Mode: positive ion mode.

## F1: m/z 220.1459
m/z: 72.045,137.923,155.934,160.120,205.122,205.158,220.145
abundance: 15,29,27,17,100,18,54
label: C3H6NO+,-,-,-,C11H15N3O+•,-,precursor
Call: Likely formula C12H17N3O ([M+H]+, ion C12H18N3O+). It comes off at 9.7 min.

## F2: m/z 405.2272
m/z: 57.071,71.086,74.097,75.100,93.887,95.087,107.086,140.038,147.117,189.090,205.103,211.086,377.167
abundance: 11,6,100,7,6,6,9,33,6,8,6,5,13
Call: Small ions: 147.117 C11H15+, 107.086 C8H11+, 74.097 C4H12N+, 71.086 C5H11+. It comes off at 9.5 min.

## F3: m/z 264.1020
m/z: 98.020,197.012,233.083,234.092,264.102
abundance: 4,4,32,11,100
label: -,-,C16H11NO+•,C16H12NO+ (CH2O lost),precursor
Call: Tentative composition C17H14NO2+. It comes off at 9.4 min.
Structure candidates, most likely first: 6H-chromeno[4,3-b]quinolin-9-ylmethanol, OCc1ccc2nc3c(cc2c1)COc1ccccc1-3 as [M+H]+: 0.18 | spiro[5,6-dihydro-2H-furo[3,2-f][1]benzofuran-3,3'-indole], C1=Nc2ccccc2C12COc1cc3c(cc12)CCO3 as [M+H]+: 0.05 | Noroliveroline, OC1c2ccccc2-c2c3c(cc4c2C1NCC4)OCO3 as [M+H-H2O]+: 0.05 | none of these: 0.72

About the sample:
Source given for the study: environmental samples
Instrument: Q Exactive HF
Preparation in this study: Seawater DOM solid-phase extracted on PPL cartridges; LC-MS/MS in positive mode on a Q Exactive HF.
Run details: material: seawater dissolved organic matter; method: LC-MS/MS positive mode, Q Exactive HF; setting: incubation experiment E3; extract: PPL solid-phase extraction
Study: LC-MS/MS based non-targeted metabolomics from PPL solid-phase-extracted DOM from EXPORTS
Tags: DOM, LC-MS/MS
